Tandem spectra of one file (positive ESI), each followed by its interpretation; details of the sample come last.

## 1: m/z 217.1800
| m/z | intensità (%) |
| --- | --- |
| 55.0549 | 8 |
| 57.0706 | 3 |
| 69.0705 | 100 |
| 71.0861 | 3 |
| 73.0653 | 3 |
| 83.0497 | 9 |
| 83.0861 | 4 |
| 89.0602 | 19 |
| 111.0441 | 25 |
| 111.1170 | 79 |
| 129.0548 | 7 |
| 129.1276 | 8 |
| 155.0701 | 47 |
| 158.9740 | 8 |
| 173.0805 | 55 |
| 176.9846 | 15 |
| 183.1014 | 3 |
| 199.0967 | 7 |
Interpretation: Likely formula C12H24O3 ([M+H]+, ion C12H25O3+). (p = 0.78). Retention 5.0 min.
Candidates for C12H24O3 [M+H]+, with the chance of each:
CC(C)C(=O)OCC(C)(C)C(O)C(C)C, p=27%
(1-hydroxy-2,2,4-trimethylpentan-3-yl) 2-methylpropanoate, CC(C)C(=O)OC(C(C)C)C(C)(C)CO, p=5%
3-hydroxy-2,4,4-trimethylpentyl 2-methylpropanoate, CC(C)C(=O)OCC(C)C(O)C(C)(C)C, p=3%
none of these, p=65%
Assigned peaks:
129.1276 = C8H17O+ (loss of C4H8O2)
111.1170 = C8H15+
83.0861 = C6H11+
83.0497 = C5H7O+
69.0705 = C5H9+
55.0549 = C4H7+

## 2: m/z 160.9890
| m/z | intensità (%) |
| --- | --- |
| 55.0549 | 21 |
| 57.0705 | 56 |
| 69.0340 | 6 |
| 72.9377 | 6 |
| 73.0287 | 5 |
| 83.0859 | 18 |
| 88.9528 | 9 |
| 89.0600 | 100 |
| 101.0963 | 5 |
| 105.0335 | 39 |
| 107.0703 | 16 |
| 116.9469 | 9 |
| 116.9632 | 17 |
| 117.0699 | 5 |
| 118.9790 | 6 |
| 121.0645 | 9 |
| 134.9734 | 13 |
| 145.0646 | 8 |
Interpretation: Low-mass fragments fit 73.0287 C3H5O2+, 69.0340 C4H5O+. Retention 2.0 min.

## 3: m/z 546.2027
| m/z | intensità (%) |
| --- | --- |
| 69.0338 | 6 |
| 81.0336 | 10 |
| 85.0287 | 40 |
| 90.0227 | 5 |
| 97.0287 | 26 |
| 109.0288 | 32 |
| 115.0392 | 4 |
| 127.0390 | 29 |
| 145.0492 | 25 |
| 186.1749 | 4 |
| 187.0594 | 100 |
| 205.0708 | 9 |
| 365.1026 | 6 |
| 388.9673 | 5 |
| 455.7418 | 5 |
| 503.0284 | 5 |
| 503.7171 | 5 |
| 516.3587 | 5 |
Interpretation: Likely formula C20H32O16 ([M+NH4]+, ion C20H36NO16+). (p = 0.89). Retention 1.6 min.
Assigned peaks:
205.0708 = C8H13O6+
187.0594 = C8H11O5+
145.0492 = C6H9O4+
127.0390 = C6H7O3+
115.0392 = C5H7O3+
109.0288 = C6H5O2+
97.0287 = C5H5O2+
85.0287 = C4H5O2+
81.0336 = C5H5O+
69.0338 = C4H5O+

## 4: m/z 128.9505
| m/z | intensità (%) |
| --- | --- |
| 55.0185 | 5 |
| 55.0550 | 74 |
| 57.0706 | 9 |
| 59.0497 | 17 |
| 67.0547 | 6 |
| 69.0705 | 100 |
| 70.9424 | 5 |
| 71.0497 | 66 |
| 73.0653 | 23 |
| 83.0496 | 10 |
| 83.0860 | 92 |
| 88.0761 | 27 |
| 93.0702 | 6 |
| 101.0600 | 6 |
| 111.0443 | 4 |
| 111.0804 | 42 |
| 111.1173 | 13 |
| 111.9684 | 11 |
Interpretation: No confident match or formula. Retention 4.7 min.

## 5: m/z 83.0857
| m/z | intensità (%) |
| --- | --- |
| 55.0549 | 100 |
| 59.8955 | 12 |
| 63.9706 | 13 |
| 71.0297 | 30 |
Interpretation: Likely formula C6H12O ([M+H-H2O]+, ion C6H11+). A better scan would help confirm this. (p = 0.84). Retention 7.0 min.
Candidates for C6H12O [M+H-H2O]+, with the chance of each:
2-HEXEN-1-OL, CCCC=CCO, p=19%
Cyclohexanol, OC1CCCCC1, p=6%
1-hexen-3-ol, C=CC(O)CCC, p=5%
none of these, p=70%
Assigned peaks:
55.0549 = C4H7+ (loss of C2H4)

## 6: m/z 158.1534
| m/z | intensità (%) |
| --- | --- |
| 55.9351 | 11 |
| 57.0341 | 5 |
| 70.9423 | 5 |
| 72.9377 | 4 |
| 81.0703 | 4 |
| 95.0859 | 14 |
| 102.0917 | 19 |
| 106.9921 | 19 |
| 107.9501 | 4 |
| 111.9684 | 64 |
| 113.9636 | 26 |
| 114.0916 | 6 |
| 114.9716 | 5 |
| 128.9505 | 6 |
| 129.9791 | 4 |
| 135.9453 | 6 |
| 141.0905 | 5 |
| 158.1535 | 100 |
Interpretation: Tentative composition C9H20NO+. Retention 4.8 min.

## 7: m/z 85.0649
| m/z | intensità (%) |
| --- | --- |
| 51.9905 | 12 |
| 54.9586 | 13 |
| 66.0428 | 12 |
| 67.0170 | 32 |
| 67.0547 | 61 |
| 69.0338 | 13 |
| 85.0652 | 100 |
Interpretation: Losses from the precursor: H2O to 67.0547. Low-mass fragments fit 69.0338 C4H5O+, 67.0547 C5H7+. Retention 7.6 min.

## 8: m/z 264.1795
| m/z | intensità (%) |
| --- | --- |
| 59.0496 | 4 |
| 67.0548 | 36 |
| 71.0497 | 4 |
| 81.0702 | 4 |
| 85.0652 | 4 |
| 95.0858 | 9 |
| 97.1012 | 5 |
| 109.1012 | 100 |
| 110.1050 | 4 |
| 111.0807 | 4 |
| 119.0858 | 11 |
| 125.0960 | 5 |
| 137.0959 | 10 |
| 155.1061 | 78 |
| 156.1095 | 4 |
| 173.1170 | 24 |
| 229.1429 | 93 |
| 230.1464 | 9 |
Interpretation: A weak lead: MG 9:1;O, C12H22O5, [M+NH4]+. (p = 0.55). Retention 7.9 min.
Assigned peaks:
229.1429 = C12H21O4+ (loss of H2O + NH3)
173.1170 = C9H17O3+ (loss of C3H9NO2)
155.1061 = C9H15O2+
137.0959 = C9H13O+
125.0960 = C8H13O+
119.0858 = C9H11+
109.1012 = C8H13+
97.1012 = C7H13+
95.0858 = C7H11+
85.0652 = C5H9O+
67.0548 = C5H7+

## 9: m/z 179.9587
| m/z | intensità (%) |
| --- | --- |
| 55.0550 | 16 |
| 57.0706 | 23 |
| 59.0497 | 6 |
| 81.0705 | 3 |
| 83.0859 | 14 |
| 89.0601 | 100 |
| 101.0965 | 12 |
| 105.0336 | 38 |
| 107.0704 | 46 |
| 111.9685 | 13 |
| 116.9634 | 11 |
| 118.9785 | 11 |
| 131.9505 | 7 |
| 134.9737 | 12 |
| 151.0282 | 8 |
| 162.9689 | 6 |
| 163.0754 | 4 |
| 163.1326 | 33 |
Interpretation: Not annotated. Retention 3.4 min.

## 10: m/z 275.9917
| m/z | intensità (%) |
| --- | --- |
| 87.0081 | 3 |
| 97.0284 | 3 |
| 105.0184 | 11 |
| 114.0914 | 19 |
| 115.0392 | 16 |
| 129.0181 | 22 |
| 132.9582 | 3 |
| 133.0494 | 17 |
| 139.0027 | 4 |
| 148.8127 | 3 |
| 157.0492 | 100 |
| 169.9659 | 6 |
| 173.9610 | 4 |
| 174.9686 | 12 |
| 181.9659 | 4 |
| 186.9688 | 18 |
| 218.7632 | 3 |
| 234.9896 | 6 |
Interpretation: Low-mass fragments fit 105.0184 C3H5O4+. Retention 1.5 min.

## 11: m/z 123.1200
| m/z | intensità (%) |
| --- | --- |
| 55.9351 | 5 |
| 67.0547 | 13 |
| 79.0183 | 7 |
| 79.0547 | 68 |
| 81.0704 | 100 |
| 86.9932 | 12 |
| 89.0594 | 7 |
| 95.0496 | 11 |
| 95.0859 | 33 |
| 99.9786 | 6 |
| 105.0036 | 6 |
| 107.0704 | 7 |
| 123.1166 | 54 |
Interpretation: Unassigned. Retention 6.9 min.

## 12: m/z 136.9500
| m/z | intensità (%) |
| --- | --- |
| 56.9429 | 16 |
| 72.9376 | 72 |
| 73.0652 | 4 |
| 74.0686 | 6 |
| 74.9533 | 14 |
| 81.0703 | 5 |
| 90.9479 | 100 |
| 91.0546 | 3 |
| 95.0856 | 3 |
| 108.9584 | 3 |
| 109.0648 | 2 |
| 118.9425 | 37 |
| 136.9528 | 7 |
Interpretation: Reads as inorganic or metal-containing ion. (p = 0.80). Retention 2.2 min.

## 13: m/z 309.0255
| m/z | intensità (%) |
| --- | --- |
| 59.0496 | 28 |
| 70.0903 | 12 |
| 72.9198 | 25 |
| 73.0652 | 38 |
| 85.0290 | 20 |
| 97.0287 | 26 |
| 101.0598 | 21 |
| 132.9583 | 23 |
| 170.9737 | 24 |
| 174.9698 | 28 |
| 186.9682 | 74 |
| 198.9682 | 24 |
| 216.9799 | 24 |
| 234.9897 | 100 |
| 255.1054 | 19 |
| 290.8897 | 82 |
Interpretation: Reads as inorganic or metal-containing ion. (p = 0.80). Retention 1.7 min.

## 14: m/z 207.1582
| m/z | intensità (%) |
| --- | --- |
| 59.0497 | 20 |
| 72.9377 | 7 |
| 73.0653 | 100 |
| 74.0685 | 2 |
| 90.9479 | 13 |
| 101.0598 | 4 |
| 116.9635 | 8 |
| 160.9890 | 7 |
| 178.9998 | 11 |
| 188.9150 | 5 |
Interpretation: Likely formula C10H22O4 ([M+H]+, ion C10H23O4+). Class: Organooxygen compounds. A better scan would help confirm this. (p = 0.91). Retention 4.7 min.
Candidates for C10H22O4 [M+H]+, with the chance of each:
COCC(C)OCC(C)OCC(C)O, p=38%
2-[2-(2-methoxypropoxy)propoxy]propan-1-ol, COC(C)COC(C)COC(C)CO, p=7%
1-[2-(2-methoxypropoxy)propoxy]propan-2-ol, COC(C)COC(C)COCC(C)O, p=3%
1-[2-(1-methoxypropan-2-yloxy)propoxy]propan-2-ol, COCC(C)OC(C)COCC(C)O, p=3%
1-[1-(2-methoxypropoxy)propan-2-yloxy]propan-2-ol, COC(C)COCC(C)OCC(C)O, p=3%
none of these, p=46%
Assigned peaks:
73.0653 = C4H9O+
59.0497 = C3H7O+

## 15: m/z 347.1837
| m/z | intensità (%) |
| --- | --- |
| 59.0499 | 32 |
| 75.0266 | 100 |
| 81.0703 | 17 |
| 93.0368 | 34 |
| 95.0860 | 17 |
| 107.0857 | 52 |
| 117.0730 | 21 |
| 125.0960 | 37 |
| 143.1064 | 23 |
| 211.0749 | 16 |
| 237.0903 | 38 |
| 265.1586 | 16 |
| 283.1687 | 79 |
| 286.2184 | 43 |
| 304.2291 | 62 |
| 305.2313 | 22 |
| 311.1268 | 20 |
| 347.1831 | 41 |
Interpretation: The ion is C20H27O5+. Retention 8.0 min.

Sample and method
Listed for the study as a whole: Bacteria, Fungi
Mass spectrometer: Q Exactive Plus
Preparation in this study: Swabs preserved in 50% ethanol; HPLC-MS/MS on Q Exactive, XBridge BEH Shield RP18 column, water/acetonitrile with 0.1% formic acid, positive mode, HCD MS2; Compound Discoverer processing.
Material: building material coupon swab
Setting: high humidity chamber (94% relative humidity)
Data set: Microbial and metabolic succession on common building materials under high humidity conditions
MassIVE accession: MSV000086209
